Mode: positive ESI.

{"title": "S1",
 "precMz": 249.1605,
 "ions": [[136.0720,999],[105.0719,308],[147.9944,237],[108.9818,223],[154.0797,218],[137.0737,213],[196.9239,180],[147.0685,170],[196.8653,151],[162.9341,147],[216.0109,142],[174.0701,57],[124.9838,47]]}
Ion formula probably C14H21N2O2+. This ion alone may not settle the call. Some main peaks are unassigned, so the spectrum may be mixed. Retention 2.3 min.

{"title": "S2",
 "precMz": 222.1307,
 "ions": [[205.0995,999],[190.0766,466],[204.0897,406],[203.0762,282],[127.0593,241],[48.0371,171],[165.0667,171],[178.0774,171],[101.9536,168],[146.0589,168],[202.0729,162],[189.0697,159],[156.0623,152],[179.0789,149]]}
Ion formula probably C16H16N+. Some main peaks are unassigned, so the spectrum may be mixed. Retention 3.2 min.

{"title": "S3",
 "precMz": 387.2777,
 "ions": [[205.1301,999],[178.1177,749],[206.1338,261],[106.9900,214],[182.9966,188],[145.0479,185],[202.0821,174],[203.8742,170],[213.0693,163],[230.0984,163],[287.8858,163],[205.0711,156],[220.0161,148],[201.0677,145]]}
Ion formula probably C20H36N4NaO2+. This scan alone may not settle the call. Confidence 0.73. Retention 3.6 min.
Assigned peaks: 205.1301 C10H18N2NaO+; 202.0821 C10H13NNaO2+; 145.0479 C5H6N4Na+

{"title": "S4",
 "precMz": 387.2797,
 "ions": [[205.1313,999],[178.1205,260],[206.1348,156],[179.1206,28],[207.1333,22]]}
Ion formula probably C20H36N4NaO2+. Confidence 0.78. Retention 3.7 min.

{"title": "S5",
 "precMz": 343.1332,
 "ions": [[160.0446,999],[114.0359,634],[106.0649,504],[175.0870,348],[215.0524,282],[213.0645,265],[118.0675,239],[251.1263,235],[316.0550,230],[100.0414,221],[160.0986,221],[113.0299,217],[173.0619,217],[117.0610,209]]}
Ion formula probably C21H20NaO3+. This ion alone may not settle the call. Some main peaks are unassigned, so the spectrum may be mixed. Retention 3.8 min.

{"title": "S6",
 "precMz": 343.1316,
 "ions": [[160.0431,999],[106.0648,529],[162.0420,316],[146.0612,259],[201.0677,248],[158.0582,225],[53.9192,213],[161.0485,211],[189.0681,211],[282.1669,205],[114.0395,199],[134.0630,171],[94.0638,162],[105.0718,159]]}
Ion formula C21H20NaO3+; adduct and structure open. This ion alone may not settle the call. Some main peaks are unassigned, so the spectrum may be mixed. Retention 3.9 min.

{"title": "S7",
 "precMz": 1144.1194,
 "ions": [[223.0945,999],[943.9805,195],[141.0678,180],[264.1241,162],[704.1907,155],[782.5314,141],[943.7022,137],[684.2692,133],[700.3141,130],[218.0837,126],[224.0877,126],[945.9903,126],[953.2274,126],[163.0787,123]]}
Ion formula probably C75H147O6+. Retention 3.9 min.

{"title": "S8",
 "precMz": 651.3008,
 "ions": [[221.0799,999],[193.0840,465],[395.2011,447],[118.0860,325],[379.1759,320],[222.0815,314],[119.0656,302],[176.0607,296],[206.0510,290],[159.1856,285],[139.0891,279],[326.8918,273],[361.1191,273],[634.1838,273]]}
[2M+Na]+ of C19H23ClN2; probably Clomipramine, CN(C)CCCN1c2ccccc2CCc2ccc(Cl)cc21 or a near isomer. This ion alone may not settle the call. Confidence 0.76. Retention 4.3 min.
Assigned peaks: 206.0510 C9H14Cl2N+; 159.1856 C9H23N2+

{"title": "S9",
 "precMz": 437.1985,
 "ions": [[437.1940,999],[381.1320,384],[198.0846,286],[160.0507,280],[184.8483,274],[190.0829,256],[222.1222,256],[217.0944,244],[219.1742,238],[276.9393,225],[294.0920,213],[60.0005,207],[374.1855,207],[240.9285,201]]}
Ion formula probably C24H30NaO6+. This ion alone may not settle the call. Retention 5.2 min.

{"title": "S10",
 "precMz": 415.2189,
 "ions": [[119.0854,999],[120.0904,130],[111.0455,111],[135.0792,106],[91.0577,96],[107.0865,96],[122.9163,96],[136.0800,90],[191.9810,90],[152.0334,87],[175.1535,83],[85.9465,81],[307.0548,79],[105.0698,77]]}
Ion formula probably C24H32ClN2O2+. This scan alone may not settle the call. Confidence 0.76. Retention 5.2 min.
Assigned peaks: 135.0792 C9H11O+; 119.0854 C9H11+; 111.0455 C6H7O2+; 107.0865 C8H11+; 105.0698 C8H9+

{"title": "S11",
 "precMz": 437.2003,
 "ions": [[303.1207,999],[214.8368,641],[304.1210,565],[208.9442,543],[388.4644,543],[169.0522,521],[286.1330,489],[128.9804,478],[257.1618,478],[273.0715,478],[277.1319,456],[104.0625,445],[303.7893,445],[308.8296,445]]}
Ion formula probably C24H31ClN2NaO2+. This ion alone may not settle the call. Confidence 0.57. Retention 5.2 min.
Assigned peaks: 303.1207 C15H21ClN2NaO+; 169.0522 C8H10ClN2+; 128.9804 C2H3ClN2NaO+

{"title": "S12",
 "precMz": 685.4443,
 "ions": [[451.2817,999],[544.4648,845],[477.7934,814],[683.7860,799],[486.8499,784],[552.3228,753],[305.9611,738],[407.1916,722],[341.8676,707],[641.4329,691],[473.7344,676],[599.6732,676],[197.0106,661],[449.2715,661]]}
Ion formula probably C42H63NaO4P+. This ion alone may not settle the call. Retention 5.8 min.

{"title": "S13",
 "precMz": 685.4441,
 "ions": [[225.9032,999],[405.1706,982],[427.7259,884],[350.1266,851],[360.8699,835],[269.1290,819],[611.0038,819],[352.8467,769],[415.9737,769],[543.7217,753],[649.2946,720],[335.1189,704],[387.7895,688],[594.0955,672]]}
Ion formula probably C42H63NaO4P+. This ion alone may not settle the call. Some main peaks are unassigned, so the spectrum may be mixed. Retention 5.9 min.

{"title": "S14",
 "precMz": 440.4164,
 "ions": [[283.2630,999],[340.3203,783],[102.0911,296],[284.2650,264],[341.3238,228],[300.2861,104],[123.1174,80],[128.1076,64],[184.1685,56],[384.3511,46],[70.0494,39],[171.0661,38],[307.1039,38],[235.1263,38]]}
Ion C27H54NO3+, likely [M+H]+ of C27H53NO3; structure open. Confidence 0.83. Retention 6.0 min.
Assigned peaks: 340.3203 C21H42NO2+; 300.2861 C18H38NO2+; 283.2630 C18H35O2+; 184.1685 C11H22NO+; 128.1076 C7H14NO+; 123.1174 C9H15+; 102.0911 C5H12NO+
Ranked candidates for C27H53NO3 [M+H]+: CCCCCCCCCCCCCCCC(=O)OCCN1C(C)(C)CC(O)CC1(C)C (in silico) (0.22); other (0.78)

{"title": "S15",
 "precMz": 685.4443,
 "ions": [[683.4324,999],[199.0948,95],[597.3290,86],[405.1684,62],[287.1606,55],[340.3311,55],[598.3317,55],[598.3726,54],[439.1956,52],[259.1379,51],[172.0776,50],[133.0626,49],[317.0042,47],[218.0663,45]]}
Ion formula probably C42H63NaO4P+. This ion alone may not settle the call. Retention 6.1 min.

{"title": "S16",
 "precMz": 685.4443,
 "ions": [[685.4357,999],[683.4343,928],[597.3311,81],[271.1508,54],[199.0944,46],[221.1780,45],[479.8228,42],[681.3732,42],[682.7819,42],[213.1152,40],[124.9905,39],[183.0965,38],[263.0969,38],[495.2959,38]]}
Ion formula C42H63NaO4P+; adduct and structure open. This ion alone may not settle the call. Retention 6.2 min.

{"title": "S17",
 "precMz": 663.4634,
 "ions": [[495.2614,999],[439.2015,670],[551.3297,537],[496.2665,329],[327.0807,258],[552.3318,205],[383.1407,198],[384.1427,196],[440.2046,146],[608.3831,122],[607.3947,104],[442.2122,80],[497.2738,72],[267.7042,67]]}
[M+H]+ of C42H63O4P, probably Tris(2,4-di-tert-butylphenyl)phosphate, CC(C)(C)c1ccc(OP(=O)(Oc2ccc(C(C)(C)C)cc2C(C)(C)C)Oc2ccc(C(C)(C)C)cc2C(C)(C)C)c(C(C)(C)C)c1. Class: Organic phosphoric acids and derivatives. Confidence 0.80. Retention 6.2 min.
Assigned peaks: 607.3947 C38H56O4P+ (C4H8 lost); 551.3297 C34H48O4P+; 495.2614 C30H40O4P+; 439.2015 C26H32O4P+; 383.1407 C22H24O4P+
Ranked candidates for C42H63O4P [M+H]+: Tris(2,4-di-tert-butylphenyl)phosphate, CC(C)(C)c1ccc(OP(=O)(Oc2ccc(C(C)(C)C)cc2C(C)(C)C)Oc2ccc(C(C)(C)C)cc2C(C)(C)C)c(C(C)(C)C)c1 (0.80); other (0.20)

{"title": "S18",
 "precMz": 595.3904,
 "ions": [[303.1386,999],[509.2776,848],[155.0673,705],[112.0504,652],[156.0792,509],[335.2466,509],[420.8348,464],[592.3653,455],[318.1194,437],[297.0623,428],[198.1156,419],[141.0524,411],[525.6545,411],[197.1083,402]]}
Ion formula probably C33H55O9+. This scan alone may not settle the call. Retention 6.2 min.

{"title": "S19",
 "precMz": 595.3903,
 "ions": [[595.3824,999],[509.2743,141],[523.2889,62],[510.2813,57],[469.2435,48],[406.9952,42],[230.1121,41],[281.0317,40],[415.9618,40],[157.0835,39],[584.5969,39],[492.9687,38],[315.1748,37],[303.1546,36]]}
[M+H]+ of C33H54O9; a weak lead is CC(C)CCC(O)C(C)C1C(OC2OC(CO)C(O)C(O)C2O)CC2C3CC=C4CC(O)CCC4(C)C3CC(=O)C21C or something close to it. This scan alone may not settle the call. Confidence 0.50. Retention 6.2 min.
Assigned peaks: 595.3824 C33H55O9+ precursor; 523.2889 C28H43O9+ (C5H12 lost); 509.2743 C27H41O9+ (C6H14 lost); 469.2435 C24H37O9+; 315.1748 C23H23O+; 303.1546 C18H23O4+; 281.0317 C12H9O8+
Ranked candidates for C33H54O9 [M+H]+: CC(C)CCC(O)C(C)C1C(OC2OC(CO)C(O)C(O)C2O)CC2C3CC=C4CC(O)CCC4(C)C3CC(=O)C21C (0.32); other (0.68)

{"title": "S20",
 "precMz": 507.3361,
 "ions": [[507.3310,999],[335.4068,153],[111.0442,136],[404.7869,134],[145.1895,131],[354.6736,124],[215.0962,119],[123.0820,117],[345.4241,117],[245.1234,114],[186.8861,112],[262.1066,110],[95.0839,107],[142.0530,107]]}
Ion formula probably C29H47O7+. This scan alone may not settle the call. Retention 6.2 min.

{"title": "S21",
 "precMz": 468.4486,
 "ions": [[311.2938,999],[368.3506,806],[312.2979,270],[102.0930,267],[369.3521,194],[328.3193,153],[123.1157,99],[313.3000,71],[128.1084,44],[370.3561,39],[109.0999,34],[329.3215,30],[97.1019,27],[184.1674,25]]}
[M+H]+ of C29H57NO3; a weak lead is CCCCCCCCCCCCCCCCCC(=O)OCCN1C(C)(C)CC(O)CC1(C)C or something close to it. Class: Fatty Acyls. Confidence 0.61. Retention 6.4 min.
Assigned peaks: 368.3506 C23H46NO2+; 328.3193 C20H42NO2+; 311.2938 C20H39O2+; 128.1084 C7H14NO+; 123.1157 C9H15+
Ranked candidates for C29H57NO3 [M+H]+: CCCCCCCCCCCCCCCCCC(=O)OCCN1C(C)(C)CC(O)CC1(C)C (0.61); other (0.39)

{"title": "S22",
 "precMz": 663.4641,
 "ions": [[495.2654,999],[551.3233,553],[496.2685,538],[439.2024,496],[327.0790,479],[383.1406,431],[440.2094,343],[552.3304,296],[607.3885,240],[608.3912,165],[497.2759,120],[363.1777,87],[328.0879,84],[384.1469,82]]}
[M+H]+ of C42H63O4P, probably Tris(2,4-di-tert-butylphenyl)phosphate, CC(C)(C)c1ccc(OP(=O)(Oc2ccc(C(C)(C)C)cc2C(C)(C)C)Oc2ccc(C(C)(C)C)cc2C(C)(C)C)c(C(C)(C)C)c1. Class: Organic phosphoric acids and derivatives. Confidence 0.81. Retention 6.5 min.
Assigned peaks: 607.3885 C38H56O4P+ (C4H8 lost); 551.3233 C34H48O4P+; 497.2759 C30H42O4P+; 495.2654 C30H40O4P+; 439.2024 C26H32O4P+; 383.1406 C22H24O4P+
Ranked candidates for C42H63O4P [M+H]+: Tris(2,4-di-tert-butylphenyl)phosphate, CC(C)(C)c1ccc(OP(=O)(Oc2ccc(C(C)(C)C)cc2C(C)(C)C)Oc2ccc(C(C)(C)C)cc2C(C)(C)C)c(C(C)(C)C)c1 (0.81); other (0.19)

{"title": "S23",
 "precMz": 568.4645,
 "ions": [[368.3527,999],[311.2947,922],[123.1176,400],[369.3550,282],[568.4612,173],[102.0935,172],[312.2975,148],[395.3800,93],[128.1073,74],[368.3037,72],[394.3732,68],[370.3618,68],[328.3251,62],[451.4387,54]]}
Ion C33H62NO6+, likely [M+H]+ of C33H61NO6; structure open. Confidence 0.85. Retention 6.5 min.
Assigned peaks: 568.4612 C33H62NO6+ precursor; 368.3527 C23H46NO2+; 311.2947 C20H39O2+; 128.1073 C7H14NO+; 123.1176 C9H15+
Ranked candidates for C33H61NO6 [M+H]+: CCCCCCCCCCCCCCCCCC(=O)OCCN1C(C)(C)CC(OC(=O)CCC(=O)O)CC1(C)C (in silico) (0.22); other (0.78)

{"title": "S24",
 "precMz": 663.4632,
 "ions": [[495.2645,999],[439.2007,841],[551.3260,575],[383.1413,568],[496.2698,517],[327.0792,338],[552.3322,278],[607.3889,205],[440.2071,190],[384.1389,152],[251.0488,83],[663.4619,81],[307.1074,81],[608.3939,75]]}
[M+H]+ of C42H63O4P, probably Tris(2,4-di-tert-butylphenyl)phosphate, CC(C)(C)c1ccc(OP(=O)(Oc2ccc(C(C)(C)C)cc2C(C)(C)C)Oc2ccc(C(C)(C)C)cc2C(C)(C)C)c(C(C)(C)C)c1. Class: Organic phosphoric acids and derivatives. Confidence 0.82. Retention 6.7 min.
Assigned peaks: 607.3889 C38H56O4P+ (C4H8 lost); 551.3260 C34H48O4P+; 495.2645 C30H40O4P+; 439.2007 C26H32O4P+; 383.1413 C22H24O4P+
Ranked candidates for C42H63O4P [M+H]+: Tris(2,4-di-tert-butylphenyl)phosphate, CC(C)(C)c1ccc(OP(=O)(Oc2ccc(C(C)(C)C)cc2C(C)(C)C)Oc2ccc(C(C)(C)C)cc2C(C)(C)C)c(C(C)(C)C)c1 (0.82); other (0.18)

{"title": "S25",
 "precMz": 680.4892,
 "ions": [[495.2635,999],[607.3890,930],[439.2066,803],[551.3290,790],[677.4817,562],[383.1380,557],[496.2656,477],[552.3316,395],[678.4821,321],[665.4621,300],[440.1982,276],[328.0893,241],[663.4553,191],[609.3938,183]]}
Ion formula probably C42H67NO4P+. This ion alone may not settle the call. Confidence 0.64. Retention 6.9 min.
Assigned peaks: 663.4553 C42H64O4P+ (NH3 lost); 607.3890 C38H56O4P+ (C4H11N lost); 551.3290 C34H48O4P+; 495.2635 C30H40O4P+; 440.1982 C25H31NO4P+; 439.2066 C26H32O4P+; 383.1380 C22H24O4P+

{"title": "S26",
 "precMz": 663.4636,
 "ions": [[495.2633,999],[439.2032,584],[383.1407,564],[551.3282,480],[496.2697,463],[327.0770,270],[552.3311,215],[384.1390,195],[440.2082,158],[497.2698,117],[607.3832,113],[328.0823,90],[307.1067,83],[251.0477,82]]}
[M+H]+ of C42H63O4P, probably Tris(2,4-di-tert-butylphenyl)phosphate, CC(C)(C)c1ccc(OP(=O)(Oc2ccc(C(C)(C)C)cc2C(C)(C)C)Oc2ccc(C(C)(C)C)cc2C(C)(C)C)c(C(C)(C)C)c1. Class: Organic phosphoric acids and derivatives. Confidence 0.82. Retention 7.0 min.
Assigned peaks: 607.3832 C38H56O4P+ (C4H8 lost); 551.3282 C34H48O4P+; 495.2633 C30H40O4P+; 439.2032 C26H32O4P+; 383.1407 C22H24O4P+; 307.1067 C16H20O4P+
Ranked candidates for C42H63O4P [M+H]+: Tris(2,4-di-tert-butylphenyl)phosphate, CC(C)(C)c1ccc(OP(=O)(Oc2ccc(C(C)(C)C)cc2C(C)(C)C)Oc2ccc(C(C)(C)C)cc2C(C)(C)C)c(C(C)(C)C)c1 (0.82); other (0.18)

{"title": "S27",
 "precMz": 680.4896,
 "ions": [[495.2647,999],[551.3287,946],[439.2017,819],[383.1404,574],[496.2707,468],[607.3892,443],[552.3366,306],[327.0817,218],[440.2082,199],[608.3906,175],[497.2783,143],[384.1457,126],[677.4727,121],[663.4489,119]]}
[M+NH4]+ of C42H63O4P, probably Tris(2,4-di-tert-butylphenyl)phosphate, CC(C)(C)c1ccc(OP(=O)(Oc2ccc(C(C)(C)C)cc2C(C)(C)C)Oc2ccc(C(C)(C)C)cc2C(C)(C)C)c(C(C)(C)C)c1. Class: Organic phosphoric acids and derivatives. Confidence 0.82. Retention 7.0 min.
Assigned peaks: 663.4489 C42H64O4P+ (NH3 lost); 607.3892 C38H56O4P+ (C4H11N lost); 551.3287 C34H48O4P+; 497.2783 C30H42O4P+; 495.2647 C30H40O4P+; 439.2017 C26H32O4P+; 383.1404 C22H24O4P+
Ranked candidates for C42H63O4P [M+NH4]+: Tris(2,4-di-tert-butylphenyl)phosphate, CC(C)(C)c1ccc(OP(=O)(Oc2ccc(C(C)(C)C)cc2C(C)(C)C)Oc2ccc(C(C)(C)C)cc2C(C)(C)C)c(C(C)(C)C)c1 (0.82); other (0.18)

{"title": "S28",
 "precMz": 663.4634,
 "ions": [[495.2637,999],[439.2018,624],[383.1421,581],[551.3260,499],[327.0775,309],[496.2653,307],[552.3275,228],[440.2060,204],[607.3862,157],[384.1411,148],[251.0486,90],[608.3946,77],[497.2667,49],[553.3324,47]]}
[M+H]+ of C42H63O4P, probably Tris(2,4-di-tert-butylphenyl)phosphate, CC(C)(C)c1ccc(OP(=O)(Oc2ccc(C(C)(C)C)cc2C(C)(C)C)Oc2ccc(C(C)(C)C)cc2C(C)(C)C)c(C(C)(C)C)c1. Class: Organic phosphoric acids and derivatives. Confidence 0.82. Retention 7.1 min.
Assigned peaks: 607.3862 C38H56O4P+ (C4H8 lost); 551.3260 C34H48O4P+; 495.2637 C30H40O4P+; 439.2018 C26H32O4P+; 383.1421 C22H24O4P+
Ranked candidates for C42H63O4P [M+H]+: Tris(2,4-di-tert-butylphenyl)phosphate, CC(C)(C)c1ccc(OP(=O)(Oc2ccc(C(C)(C)C)cc2C(C)(C)C)Oc2ccc(C(C)(C)C)cc2C(C)(C)C)c(C(C)(C)C)c1 (0.82); other (0.18)

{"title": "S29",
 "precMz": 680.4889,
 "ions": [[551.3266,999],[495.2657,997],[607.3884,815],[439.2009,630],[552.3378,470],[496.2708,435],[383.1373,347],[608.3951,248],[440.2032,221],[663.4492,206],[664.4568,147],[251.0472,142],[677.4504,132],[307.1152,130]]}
[M+NH4]+ of C42H63O4P; best candidate, uncertain: Tris(2,4-di-tert-butylphenyl)phosphate, CC(C)(C)c1ccc(OP(=O)(Oc2ccc(C(C)(C)C)cc2C(C)(C)C)Oc2ccc(C(C)(C)C)cc2C(C)(C)C)c(C(C)(C)C)c1. Confidence 0.58. Retention 7.3 min.
Assigned peaks: 663.4492 C42H64O4P+ (NH3 lost); 607.3884 C38H56O4P+ (C4H11N lost); 551.3266 C34H48O4P+; 495.2657 C30H40O4P+; 439.2009 C26H32O4P+; 383.1373 C22H24O4P+
Ranked candidates for C42H63O4P [M+NH4]+: Tris(2,4-di-tert-butylphenyl)phosphate, CC(C)(C)c1ccc(OP(=O)(Oc2ccc(C(C)(C)C)cc2C(C)(C)C)Oc2ccc(C(C)(C)C)cc2C(C)(C)C)c(C(C)(C)C)c1 (0.58); other (0.42)

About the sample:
Mass spectrometer: maXis
Run type: standard
Extract: methanol
Dose: 10 µM
Dataset: NIH Pharmacologically Active Library
